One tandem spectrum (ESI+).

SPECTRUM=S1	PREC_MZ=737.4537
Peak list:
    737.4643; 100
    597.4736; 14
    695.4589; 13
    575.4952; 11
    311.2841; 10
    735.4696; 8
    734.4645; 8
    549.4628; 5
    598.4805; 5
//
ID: Best ion formula, uncertain: C39H71KO8P+. Another ion of the same compound would help confirm this. Elutes at 267 s.

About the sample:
Organism: Pseudomonas fluorescens
Acquired on: Bruker micrOTOF II
Setting: wheat rhizosphere
Method: Bruker micrOTOF II LC-MS/MS
Project: Large Pseudomonas UK Collection
Keywords: proteomics
MassIVE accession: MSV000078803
